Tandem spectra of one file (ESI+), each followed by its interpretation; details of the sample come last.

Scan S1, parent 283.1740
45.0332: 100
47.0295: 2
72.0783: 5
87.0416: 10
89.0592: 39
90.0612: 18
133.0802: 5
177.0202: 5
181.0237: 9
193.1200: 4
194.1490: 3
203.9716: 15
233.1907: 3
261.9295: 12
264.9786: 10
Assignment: Formula candidates: C12H27O7+, score 0.10. Small ions: 89.0592 C4H9O2+, 45.0332 C2H5O+. Possible markers: 89.0592 (polyethylene glycol unit). RT = 63.4 min

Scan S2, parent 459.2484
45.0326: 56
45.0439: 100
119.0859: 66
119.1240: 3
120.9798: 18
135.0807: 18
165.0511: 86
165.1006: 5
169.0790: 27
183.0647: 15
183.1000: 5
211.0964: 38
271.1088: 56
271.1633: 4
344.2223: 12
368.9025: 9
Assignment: Small ions: 135.0807 C9H11O+, 119.0859 C9H11+, 45.0326 C2H5O+. RT = 69.7 min

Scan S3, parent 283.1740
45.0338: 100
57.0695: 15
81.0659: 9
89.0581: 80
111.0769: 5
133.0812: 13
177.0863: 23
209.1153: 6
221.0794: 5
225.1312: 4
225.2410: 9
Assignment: Small ions: 57.0695 C4H9+, 45.0338 C2H5O+. RT = 77.7 min

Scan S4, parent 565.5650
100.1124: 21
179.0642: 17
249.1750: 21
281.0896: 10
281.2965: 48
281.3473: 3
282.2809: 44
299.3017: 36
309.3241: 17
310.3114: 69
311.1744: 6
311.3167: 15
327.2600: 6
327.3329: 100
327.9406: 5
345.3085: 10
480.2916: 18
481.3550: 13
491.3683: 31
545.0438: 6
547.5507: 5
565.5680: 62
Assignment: Ion formula probably C36H73N2O2+. The call may need more than this one scan. RT = 103.3 min

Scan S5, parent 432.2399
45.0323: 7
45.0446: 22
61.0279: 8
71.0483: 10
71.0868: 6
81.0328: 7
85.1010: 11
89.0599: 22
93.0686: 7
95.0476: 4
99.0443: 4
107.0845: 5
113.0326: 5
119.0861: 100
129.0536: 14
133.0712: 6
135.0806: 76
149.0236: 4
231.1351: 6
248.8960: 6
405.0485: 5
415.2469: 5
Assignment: Small ions: 135.0806 C9H11O+, 89.0599 C4H9O2+, 85.1010 C6H13+, 61.0279 C2H5O2+. Possible markers: 89.0599 (polyethylene glycol unit). RT = 104.5 min

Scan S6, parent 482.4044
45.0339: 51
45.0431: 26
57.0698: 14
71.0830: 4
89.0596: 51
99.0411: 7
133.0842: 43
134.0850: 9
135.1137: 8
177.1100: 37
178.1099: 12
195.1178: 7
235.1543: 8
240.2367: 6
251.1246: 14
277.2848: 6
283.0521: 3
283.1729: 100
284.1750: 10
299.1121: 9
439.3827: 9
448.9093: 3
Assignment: Ion formula probably C25H56NO7+. The call may need more than this one scan. RT = 105.4 min

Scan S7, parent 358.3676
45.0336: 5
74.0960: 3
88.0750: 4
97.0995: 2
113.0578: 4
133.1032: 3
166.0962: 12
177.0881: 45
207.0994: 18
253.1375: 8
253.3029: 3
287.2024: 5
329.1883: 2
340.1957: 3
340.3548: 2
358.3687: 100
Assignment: Ion formula probably C22H48NO2+. RT = 106.3 min

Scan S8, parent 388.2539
45.0338: 78 [C2H5O+]
45.0601: 3
46.0646: 9
73.0626: 7
81.0713: 10
83.0845: 17 [C6H11+]
87.0447: 3
89.0593: 100 [C4H9O2+]
89.0952: 2
100.1108: 7
115.0557: 22
127.0760: 8 [C7H11O2+]
133.0848: 62 [C6H13O3+]
134.0553: 5
161.1308: 11
175.1468: 6 [C13H19+]
177.0861: 22
177.1120: 47 [C8H17O4+]
197.0752: 3
221.1316: 8
247.1356: 5
308.1591: 13
Assignment: [M+NH4]+ of C16H34O9; probably Octaethylene glycol, OCCOCCOCCOCCOCCOCCOCCOCCO or a near isomer. Likely class: Organooxygen compounds. (p = 0.88). RT = 109.5 min.
Candidates for C16H34O9 [M+NH4]+, with the chance of each: Octaethylene glycol, OCCOCCOCCOCCOCCOCCOCCOCCO (41%); something else (59%)

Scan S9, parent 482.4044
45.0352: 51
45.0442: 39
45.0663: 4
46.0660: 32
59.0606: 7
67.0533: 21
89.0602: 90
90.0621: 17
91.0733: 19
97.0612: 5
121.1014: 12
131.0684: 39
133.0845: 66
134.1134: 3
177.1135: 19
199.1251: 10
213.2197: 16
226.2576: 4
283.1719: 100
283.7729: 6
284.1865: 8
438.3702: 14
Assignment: Ion formula probably C25H56NO7+. The call may need more than this one scan. Some main peaks are unassigned, so the spectrum may be mixed. RT = 112.9 min

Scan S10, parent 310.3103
59.0612: 22
69.0698: 93 [C5H9+]
71.0486: 40 [C4H7O+]
71.0840: 53
81.0694: 47 [C6H9+]
85.1002: 36 [C6H13+]
89.0600: 58
93.0688: 42 [C7H9+]
95.0846: 100 [C7H11+]
100.0753: 83 [C5H10NO+]
103.0770: 61
109.1008: 15 [C8H13+]
111.1142: 10
170.9062: 27
173.0979: 41
180.0682: 44
181.0841: 23
191.0336: 23
191.1821: 9
205.1964: 22
222.1046: 8
265.0215: 39
Assignment: Likely formula C20H39NO ([M+H]+, ion C20H40NO+). (p = 0.80). RT = 112.9 min

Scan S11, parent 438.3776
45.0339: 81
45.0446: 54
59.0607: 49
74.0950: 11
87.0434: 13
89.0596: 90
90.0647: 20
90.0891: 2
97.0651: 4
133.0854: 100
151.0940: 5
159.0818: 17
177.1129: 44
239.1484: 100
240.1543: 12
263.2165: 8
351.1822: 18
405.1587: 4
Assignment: Small ions: 89.0596 C4H9O2+, 87.0434 C4H7O2+, 59.0607 C2H7N2+, 45.0339 C2H5O+. Possible markers: 89.0596 (polyethylene glycol unit). RT = 113.8 min

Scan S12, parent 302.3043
45.0330: 17 [C2H5O+]
45.0592: 2
71.0863: 19 [C5H11+]
81.0683: 5
88.0758: 24 [C4H10NO+]
89.0599: 9
100.0479: 2
101.0626: 2
127.0714: 4
134.0858: 1
207.1001: 9
284.2968: 2
302.3040: 100 [C18H40NO2+ precursor]
Assignment: Ion formula C18H40NO2+; adduct and structure open. (p = 0.98). RT = 113.8 min.
Candidates for C18H36O2 [M+NH4]+, with the chance of each: stearic acid, CCCCCCCCCCCCCCCCCC(=O)O (30%); something else (70%)

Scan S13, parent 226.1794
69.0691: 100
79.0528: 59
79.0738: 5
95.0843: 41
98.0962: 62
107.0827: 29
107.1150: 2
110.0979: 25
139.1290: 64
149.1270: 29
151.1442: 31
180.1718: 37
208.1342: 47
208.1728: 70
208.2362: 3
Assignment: Likely formula C13H23NO2 ([M+H]+, ion C13H24NO2+). RT = 114.8 min

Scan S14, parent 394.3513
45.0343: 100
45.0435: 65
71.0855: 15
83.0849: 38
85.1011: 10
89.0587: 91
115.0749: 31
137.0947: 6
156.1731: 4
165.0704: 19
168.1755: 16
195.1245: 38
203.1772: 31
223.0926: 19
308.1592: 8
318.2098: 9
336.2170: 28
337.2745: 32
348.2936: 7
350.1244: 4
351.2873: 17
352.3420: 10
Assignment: Small ions: 89.0587 C4H9O2+, 85.1011 C6H13+, 83.0849 C6H11+, 71.0855 C5H11+. Possible markers: 89.0587 (polyethylene glycol unit). RT = 116.5 min

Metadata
Sample origin: Homo sapiens
MS platform: 6545 Q-TOF LC/MS
Dose: 10 uL injection
Dataset: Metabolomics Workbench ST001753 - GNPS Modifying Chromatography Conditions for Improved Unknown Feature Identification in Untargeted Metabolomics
